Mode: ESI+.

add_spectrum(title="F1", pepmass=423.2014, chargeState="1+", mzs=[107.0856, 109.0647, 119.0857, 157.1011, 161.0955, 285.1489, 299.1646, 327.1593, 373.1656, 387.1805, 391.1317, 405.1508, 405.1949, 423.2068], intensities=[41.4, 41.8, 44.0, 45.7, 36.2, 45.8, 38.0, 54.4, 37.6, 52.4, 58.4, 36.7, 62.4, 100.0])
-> Mass differences fit 2 H2O to 387.1805. C22H31O8+; most likely C22H30O8 as [M+H]+. No structure assigned. Elutes at 7.2 min.

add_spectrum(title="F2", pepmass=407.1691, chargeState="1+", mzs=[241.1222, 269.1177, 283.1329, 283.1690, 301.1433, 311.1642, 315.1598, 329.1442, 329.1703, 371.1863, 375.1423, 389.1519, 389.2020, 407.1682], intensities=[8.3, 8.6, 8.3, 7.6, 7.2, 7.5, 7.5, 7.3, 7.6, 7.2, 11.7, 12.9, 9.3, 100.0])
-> Mass differences fit CH4O to 375.1423. Ion formula C21H27O8+; adduct and structure open. This scan alone may not settle the call. Elutes at 7.2 min.

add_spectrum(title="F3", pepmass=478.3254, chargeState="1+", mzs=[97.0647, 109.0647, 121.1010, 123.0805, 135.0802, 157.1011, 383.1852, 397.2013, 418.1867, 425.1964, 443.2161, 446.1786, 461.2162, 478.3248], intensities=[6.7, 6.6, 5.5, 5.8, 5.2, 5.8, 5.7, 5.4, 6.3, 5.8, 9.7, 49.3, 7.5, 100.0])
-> Ion formula C24H45N3NaO5+; adduct and structure open. This ion alone may not settle the call. Elutes at 7.3 min.

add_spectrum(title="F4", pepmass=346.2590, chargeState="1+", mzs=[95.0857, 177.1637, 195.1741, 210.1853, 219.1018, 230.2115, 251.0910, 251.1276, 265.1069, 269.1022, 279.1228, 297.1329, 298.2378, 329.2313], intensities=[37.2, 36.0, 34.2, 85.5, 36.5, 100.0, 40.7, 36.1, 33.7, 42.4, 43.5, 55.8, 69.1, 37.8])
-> Best ion formula, uncertain: C18H36NO5+. Elutes at 7.3 min.

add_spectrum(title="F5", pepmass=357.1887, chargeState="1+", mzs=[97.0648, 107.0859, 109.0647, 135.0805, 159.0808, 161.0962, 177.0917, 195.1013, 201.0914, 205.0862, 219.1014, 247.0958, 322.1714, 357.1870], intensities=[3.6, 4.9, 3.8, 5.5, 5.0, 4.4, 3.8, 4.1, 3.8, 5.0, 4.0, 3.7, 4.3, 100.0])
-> [M+Na]+ of C16H30O7; a weak lead is O=C(O)CCCCCCCCC(=O)OCCOCCOCCO or something close to it. This ion alone may not settle the call. Elutes at 7.6 min.

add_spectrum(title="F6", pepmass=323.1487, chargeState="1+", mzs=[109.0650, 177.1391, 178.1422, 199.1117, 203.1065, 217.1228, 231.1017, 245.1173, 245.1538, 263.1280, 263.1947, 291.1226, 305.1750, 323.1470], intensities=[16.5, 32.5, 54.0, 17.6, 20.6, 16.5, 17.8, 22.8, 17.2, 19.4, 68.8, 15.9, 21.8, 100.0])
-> Mass differences fit CH4O to 291.1226, C2H4O2 to 263.1280. Fragments with one fitting formula: 109.0650 C7H9O+. No formula scored well. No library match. Elutes at 7.6 min.

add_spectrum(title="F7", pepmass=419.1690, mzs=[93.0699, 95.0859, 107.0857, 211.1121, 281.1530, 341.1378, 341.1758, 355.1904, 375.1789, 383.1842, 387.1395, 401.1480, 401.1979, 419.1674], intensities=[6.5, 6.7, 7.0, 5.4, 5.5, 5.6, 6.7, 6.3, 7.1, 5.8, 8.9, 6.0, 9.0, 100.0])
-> Mass differences fit CO2 to 375.1789. Best ion formula, uncertain: C20H28NaO8+. This ion alone may not settle the call. Elutes at 7.7 min.

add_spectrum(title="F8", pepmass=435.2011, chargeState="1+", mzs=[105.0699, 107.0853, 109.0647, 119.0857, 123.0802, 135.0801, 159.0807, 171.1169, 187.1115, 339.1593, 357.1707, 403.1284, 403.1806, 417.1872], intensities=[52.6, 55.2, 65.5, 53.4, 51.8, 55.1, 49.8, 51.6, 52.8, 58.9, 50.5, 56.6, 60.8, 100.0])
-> Best ion formula, uncertain: C23H31O8+. Elutes at 7.8 min.

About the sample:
Source given for the study: environmental samples
MS platform: Q Exactive
Material: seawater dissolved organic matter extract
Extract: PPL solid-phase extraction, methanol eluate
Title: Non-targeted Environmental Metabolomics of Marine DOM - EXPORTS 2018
